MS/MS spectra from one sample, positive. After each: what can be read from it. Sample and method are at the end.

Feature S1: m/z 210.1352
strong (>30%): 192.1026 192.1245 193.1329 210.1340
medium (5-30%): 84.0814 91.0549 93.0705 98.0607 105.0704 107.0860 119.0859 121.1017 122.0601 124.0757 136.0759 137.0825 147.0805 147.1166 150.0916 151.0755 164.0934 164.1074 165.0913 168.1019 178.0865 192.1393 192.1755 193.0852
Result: Mass differences fit H2O to 192.1245, C2H6O to 164.0934. By mass alone: 164.1074 C10H14NO+, 164.0934 C7H10N5+, 150.0916 C9H12NO+, 137.0825 C6H9N4+, 136.0759 C8H10NO+. Possible markers: 136.0759 (tyrosine immonium). Observed at 232 s.

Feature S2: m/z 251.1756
strong (>30%): 233.1651 [C14H21N2O+ (H2O lost)] 234.1126 251.1764 [precursor]
medium (5-30%): 178.1229 [C11H16NO+ (C3H7NO lost)] 191.0819 191.1186 [C11H15N2O+ (C3H8O lost)] 205.1707 [C13H21N2+ (CH2O2 lost)] 206.1178 [C12H16NO2+ (C2H7N lost)] 208.1337 [C12H18NO2+ (C2H5N lost)] 216.1020 219.1128 233.1285
weak (<5%): 93.0703 [C7H9+] 99.0445 [C5H7O2+] 105.0703 [C8H9+] 124.0763 [C7H10NO+] 135.1170 [C10H15+] 138.0913 [C8H12NO+] 145.1012 150.0916 [C9H12NO+] 163.0871 [C9H11N2O+ (C5H12O lost)] 163.1119 [C11H15O+ (C3H8N2O lost)] 164.1072 [C10H14NO+ (C4H9NO lost)] 187.1121 [C13H15O+ (CH8N2O lost)] 190.1234 [C12H16NO+ (C2H7NO lost)] 207.1493 [C12H19N2O+ (C2H4O lost)] 219.1499 [C13H19N2O+ (CH4O lost)] 233.0919
Result: Likely formula C14H22N2O2 ([M+H]+, ion C14H23N2O2+). (p = 0.93). Observed at 242 s.

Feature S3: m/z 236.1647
strong (>30%): 236.1648 [precursor]
medium (5-30%): 178.0728 218.1190 218.1541 [C14H20NO+ (H2O lost)]
weak (<5%): 96.0448 [C5H6NO+] 96.0811 [C6H10N+] 97.0286 [C5H5O2+] 101.0600 [C5H9O2+] 105.0702 [C8H9+] 108.0445 [C6H6NO+] 114.0916 [C6H12NO+] 126.0550 [C6H8NO2+] 138.0548 [C7H8NO2+ (C7H14 lost)] 144.0649 152.1069 [C9H14NO+ (C5H8O lost)] 164.1070 [C10H14NO+ (C4H8O lost)] 172.1121 [C12H14N+ (C2H8O2 lost)] 176.1068 [C11H14NO+ (C3H8O lost)] 186.0764 190.0858 190.1221 191.1178 192.1026 [C11H14NO2+ (C3H8 lost)] 200.1068 204.0883 204.1038 219.0791 219.1127
Result: Likely formula C14H21NO2 ([M+H]+, ion C14H22NO2+). (p = 0.85). Observed at 117 s.

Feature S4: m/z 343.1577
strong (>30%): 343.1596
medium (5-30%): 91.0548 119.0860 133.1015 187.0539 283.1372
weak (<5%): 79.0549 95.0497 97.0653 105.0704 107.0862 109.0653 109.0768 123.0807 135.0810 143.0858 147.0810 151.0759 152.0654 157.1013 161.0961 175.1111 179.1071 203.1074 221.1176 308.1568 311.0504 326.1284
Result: Mass differences fit C2H4O2 to 283.1372. By mass alone: 157.1013 C12H13+, 151.0759 C9H11O2+, 143.0858 C11H11+, 135.0810 C9H11O+, 123.0807 C8H11O+, 119.0860 C9H11+, 109.0768 C6H9N2+, 109.0653 C7H9O+, 107.0862 C8H11+, 105.0704 C8H9+, 97.0653 C6H9O+, 95.0497 C6H7O+, 91.0548 C7H7+, 79.0549 C6H7+. Possible markers: 91.0548 (benzyl or tropylium). Observed at 268 s.

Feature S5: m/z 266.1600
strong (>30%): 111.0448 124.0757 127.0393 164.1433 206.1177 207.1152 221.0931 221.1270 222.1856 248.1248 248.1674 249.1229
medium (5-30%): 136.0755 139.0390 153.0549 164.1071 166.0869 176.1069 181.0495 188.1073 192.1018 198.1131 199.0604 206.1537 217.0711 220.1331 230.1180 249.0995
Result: Ion formula probably C11H24NO6+. This spectrum alone may not be enough to confirm it. Observed at 130 s.

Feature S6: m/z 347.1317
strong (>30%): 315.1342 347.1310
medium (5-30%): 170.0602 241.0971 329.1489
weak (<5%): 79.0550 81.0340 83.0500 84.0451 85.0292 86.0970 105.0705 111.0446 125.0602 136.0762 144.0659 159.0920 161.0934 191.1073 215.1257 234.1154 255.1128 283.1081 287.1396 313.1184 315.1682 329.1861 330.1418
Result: By mass alone: 159.0920 C10H11N2+, 144.0659 C6H10NO3+, 125.0602 C7H9O2+, 111.0446 C6H7O2+, 86.0970 C5H12N+, 84.0451 C4H6NO+. Observed at 212 s.

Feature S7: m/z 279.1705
strong (>30%): 163.0867 [C9H11N2O+] 247.1445 [C14H19N2O2+ (CH4O lost)] 261.1238 279.1716 [precursor]
medium (5-30%): 124.0759 [C7H10NO+] 202.1230 [C13H16NO+ (C2H7NO2 lost)] 219.1499 [C13H19N2O+ (C2H4O2 lost)] 229.1337 [C14H17N2O+ (CH6O2 lost)] 233.1290 [C13H17N2O2+ (C2H6O lost)] 247.1084 261.1597 [C15H21N2O2+ (H2O lost)] 262.1070 262.1439 [C15H20NO3+ (NH3 lost)]
weak (<5%): 138.0911 [C8H12NO+] 149.0236 [C8H5O3+] 160.0755 [C10H10NO+] 174.0912 [C11H12NO+] 174.1280 [C12H16N+] 175.0995 176.1076 [C11H14NO+] 216.1014 219.1160 230.1181 [C14H16NO2+ (CH7NO lost)] 234.1119 234.1494 [C14H20NO2+ (CH3NO lost)] 243.1161 251.1391 [C13H19N2O3+ (C2H4 lost)] 260.9522
Result: Ion formula probably C15H23N2O3+. This spectrum alone may not be enough to confirm it. (p = 0.54). Observed at 207 s.
Candidates for C15H22N2O3 [M+H]+, with the chance of each: Feruloylcadaverine, COc1cc(C=CC(=O)NCCCCCN)ccc1O, p=0.28; other, p=0.72

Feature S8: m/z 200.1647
strong (>30%): 126.1281 [C8H16N+ (C3H6O2 lost)] 200.1650 [precursor]
medium (5-30%): 124.0760 125.0966 [C8H13O+ (C3H9NO lost)] 140.0706 168.0482 168.1023 182.1180
weak (<5%): 81.0709 84.0815 95.0496 97.1021 107.0860 109.1016 112.0762 123.0811 126.0551 128.9511 137.0962 140.1071 154.1229 165.0909 168.0657 169.0071 182.0640 182.1910 183.0225 183.1020
Result: Likely formula C11H21NO2 ([M+H]+, ion C11H22NO2+). (p = 0.81). Observed at 234 s.

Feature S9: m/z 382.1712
strong (>30%): 83.0499 [C5H7O+] 111.0445 [C6H7O2+]
medium (5-30%): 81.0342 [C5H5O+] 85.0289 [C4H5O2+] 87.0446 [C4H7O2+] 89.0603 [C4H9O2+] 97.0291 [C5H5O2+] 99.0447 [C5H7O2+] 101.0240 [C4H5O3+] 101.0603 [C5H9O2+] 117.0553 [C5H9O3+] 119.0343 [C4H7O4+] 125.0602 [C7H9O2+] 127.0395 [C6H7O3+] 129.0550 [C6H9O3+] 143.0706 [C7H11O3+] 155.0340 [C7H7O4+] 157.0501 [C7H9O4+] 169.0500 [C8H9O4+] 205.0711 [C8H13O6+] 215.0551 229.0709 301.1439 329.1402 347.1149 347.1529 365.1275 365.1697
Result: Likely formula C15H24O10 ([M+NH4]+, ion C15H28NO10+). (p = 0.89). Observed at 203 s.

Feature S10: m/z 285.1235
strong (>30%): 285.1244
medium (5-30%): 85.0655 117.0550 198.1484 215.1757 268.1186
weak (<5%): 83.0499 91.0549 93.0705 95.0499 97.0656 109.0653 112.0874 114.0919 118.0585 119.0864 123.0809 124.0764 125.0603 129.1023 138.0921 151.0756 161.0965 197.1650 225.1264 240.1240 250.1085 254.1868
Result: By mass alone: 138.0921 C8H12NO+, 129.1023 C6H13N2O+, 125.0603 C7H9O2+, 124.0764 C7H10NO+, 123.0809 C8H11O+, 119.0864 C9H11+, 117.0550 C5H9O3+, 114.0919 C6H12NO+, 112.0874 C5H10N3+, 109.0653 C7H9O+, 97.0656 C6H9O+, 95.0499 C6H7O+, 93.0705 C7H9+, 91.0549 C7H7+, 85.0655 C5H9O+, 83.0499 C5H7O+. Possible markers: 91.0549 (benzyl or tropylium). Observed at 191 s.

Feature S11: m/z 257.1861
strong (>30%): 100.1126 [C6H14N+]
medium (5-30%): 130.0865 [C6H12NO2+] 257.1879 [precursor]
weak (<5%): 79.0549 91.0550 93.0705 95.0497 97.0653 107.0498 107.0860 109.0653 111.0444 133.1018 137.0965 161.0962 183.0266 197.0421 221.1172 240.1237 243.0981
Result: Likely formula C13H24N2O3 ([M+H]+, ion C13H25N2O3+). Class: Carboxylic acids and derivatives. (p = 0.72). Observed at 219 s.
Candidates for C13H24N2O3 [M+H]+, with the chance of each: CCC(C)C(NC)C(=O)N1CCCC1C(=O)OC (in silico), p=0.12; other, p=0.88

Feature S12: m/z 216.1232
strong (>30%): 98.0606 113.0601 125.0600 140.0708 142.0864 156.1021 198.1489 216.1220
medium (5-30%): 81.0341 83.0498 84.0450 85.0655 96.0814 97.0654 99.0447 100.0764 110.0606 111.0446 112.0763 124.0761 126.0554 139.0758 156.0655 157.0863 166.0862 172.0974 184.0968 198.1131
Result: Mass differences fit CH4O to 184.0968, C2H4O2 to 156.1021, C3H9NO2 to 125.0600. By mass alone: 172.0974 C8H14NO3+, 157.0863 C8H13O3+, 156.1021 C8H14NO2+, 156.0655 C7H10NO3+, 142.0864 C7H12NO2+, 140.0708 C7H10NO2+, 139.0758 C8H11O2+, 126.0554 C6H8NO2+, 125.0600 C7H9O2+, 124.0761 C7H10NO+, 113.0601 C6H9O2+, 112.0763 C6H10NO+, 111.0446 C6H7O2+, 110.0606 C6H8NO+, 100.0764 C5H10NO+, 99.0447 C5H7O2+, 98.0606 C5H8NO+, 97.0654 C6H9O+, 96.0814 C6H10N+, 85.0655 C5H9O+, 84.0450 C4H6NO+, 83.0498 C5H7O+, 81.0341 C5H5O+. Observed at 126 s.

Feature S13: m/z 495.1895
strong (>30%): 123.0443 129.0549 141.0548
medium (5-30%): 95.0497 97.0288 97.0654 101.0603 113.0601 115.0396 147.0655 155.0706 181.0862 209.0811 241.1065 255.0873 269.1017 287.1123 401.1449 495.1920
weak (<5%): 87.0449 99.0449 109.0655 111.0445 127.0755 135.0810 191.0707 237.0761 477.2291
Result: By mass alone: 155.0706 C8H11O3+, 147.0655 C6H11O4+, 141.0548 C7H9O3+, 129.0549 C6H9O3+, 123.0443 C7H7O2+, 115.0396 C5H7O3+, 113.0601 C6H9O2+, 101.0603 C5H9O2+, 97.0654 C6H9O+, 97.0288 C5H5O2+, 95.0497 C6H7O+. Observed at 243 s.

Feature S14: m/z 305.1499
strong (>30%): 305.1512 [precursor]
medium (5-30%): 245.1302 [C14H17N2O2+ (C2H4O2 lost)] 273.1234 [C15H17N2O3+ (CH4O lost)] 287.1382
weak (<5%): 79.0549 [C6H7+] 81.0705 [C6H9+] 93.0708 [C7H9+] 95.0498 [C6H7O+] 101.0604 [C5H9O2+] 123.0811 [C8H11O+] 124.0756 [C7H10NO+] 135.0809 [C9H11O+] 146.0605 [C9H8NO+] 200.1075 [C13H14NO+] 227.1185 [C14H15N2O+ (C2H6O3 lost)] 228.1026 [C14H14NO2+ (C2H7NO2 lost)] 229.1347 [C14H17N2O+ (C2H4O3 lost)] 231.1133 [C13H15N2O2+ (C3H6O2 lost)] 242.1177 [C15H16NO2+ (CH5NO2 lost)] 252.0955 256.0970 [C15H14NO3+ (CH7NO lost)] 259.1077 [C14H15N2O3+ (C2H6O lost)] 259.1445 [C15H19N2O2+ (CH2O2 lost)] 260.1289 [C15H18NO3+ (CH3NO lost)] 261.1611 [C15H21N2O2+ (CO2 lost)] 270.1045 273.1588 288.1260
Result: Ion formula C16H21N2O4+; adduct and structure open. This scan alone may not settle the call. (p = 0.96). Observed at 204 s.

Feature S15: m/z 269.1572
strong (>30%): 195.1208 [C12H19S+ (C3H6O2 lost)] 269.1572 [precursor]
medium (5-30%): 79.0548 [C6H7+] 93.0705 [C7H9+] 97.0112 [C5H5S+] 101.0425 [C5H9S+] 119.0860 [C9H11+] 124.0760 141.0370 [C7H9OS+] 161.1325 [C12H17+] 209.1303 223.1473 224.1281 233.1160 237.1273 252.1214
weak (<5%): 81.0706 [C6H9+] 91.0550 [C7H7+] 95.0859 [C7H11+] 105.0705 [C8H9+] 107.0863 [C8H11+] 133.1014 135.0807 [C9H11O+] 150.0916 206.1175 251.1288 251.1404 251.1768
Result: Ion formula probably C15H25O2S+. (p = 0.84). Observed at 242 s.

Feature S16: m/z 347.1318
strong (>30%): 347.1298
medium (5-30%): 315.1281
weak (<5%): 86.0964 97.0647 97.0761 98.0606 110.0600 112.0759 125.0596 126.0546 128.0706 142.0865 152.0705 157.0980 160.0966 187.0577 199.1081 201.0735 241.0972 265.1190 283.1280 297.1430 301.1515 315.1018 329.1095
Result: Mass differences fit C6H10O4 to 201.0735. By mass alone: 157.0980 C7H13N2O2+, 142.0865 C7H12NO2+, 128.0706 C6H10NO2+, 125.0596 C7H9O2+, 112.0759 C6H10NO+, 110.0600 C6H8NO+, 98.0606 C5H8NO+, 97.0761 C5H9N2+, 97.0647 C6H9O+, 86.0964 C5H12N+. Observed at 128 s.

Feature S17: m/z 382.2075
strong (>30%): 83.0499 [C5H7O+] 93.0705 [C7H9+] 107.0861 [C8H11+] 135.0806 [C9H11O+] 153.0912 [C9H13O2+] 171.1017 [C9H15O3+] 185.1176 [C10H17O3+] 203.1281 [C10H19O4+] 301.1434 319.1544 329.1388 347.1495 365.1618
medium (5-30%): 91.0549 [C7H7+] 96.0813 [C6H10N+] 105.0706 [C8H9+] 111.0446 [C6H7O2+] 111.0807 [C7H11O+] 126.0918 [C7H12NO+] 143.0704 [C7H11O3+] 167.1067 [C10H15O2+] 229.1555 255.1380 275.1484 283.1336 347.1124 364.1818 365.1237
Result: Ion formula probably C16H32NO9+. (p = 0.81). Observed at 272 s.

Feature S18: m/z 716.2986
strong (>30%): 144.0658 [C6H10NO3+] 150.0552 [C8H8NO2+] 182.0815 [C9H12NO3+] 255.0978 [C11H15N2O5+] 269.1135 [C12H17N2O5+]
medium (5-30%): 84.0451 [C4H6NO+] 122.0604 [C7H8NO+] 161.0924 [C6H13N2O3+] 195.0766 [C9H11N2O3+] 209.0923 [C10H13N2O3+] 210.0764 [C10H12NO4+] 227.1028 [C10H15N2O4+] 270.0969 287.1237 353.1348 370.1608 [C28H20N+] 430.1827 [C18H28N3O9+] 624.2527 [C27H38N5O12+ (C3H8O3 lost)] 656.2763 684.2711
weak (<5%): 94.0657 116.0710 154.0860 237.0867 272.1247 [C11H18N3O5+] 293.1139 304.1509 338.1340
Result: Ion formula probably C30H46N5O15+. (p = 0.54). Observed at 267 s.

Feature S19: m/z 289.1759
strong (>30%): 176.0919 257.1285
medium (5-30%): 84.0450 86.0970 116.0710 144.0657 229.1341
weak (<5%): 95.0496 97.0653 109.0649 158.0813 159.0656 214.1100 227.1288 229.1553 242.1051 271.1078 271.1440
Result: Ion formula C13H25N2O5+; adduct and structure open. This scan alone may not settle the call. Observed at 219 s.

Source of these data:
Source given for the study: environmental samples
MS platform: Q Exactive
Extract: solid-phase extraction, PPL cartridge
Material: seawater dissolved organic matter
Setting: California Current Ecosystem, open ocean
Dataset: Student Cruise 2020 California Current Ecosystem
Keywords: DOM, Ocean, CCE
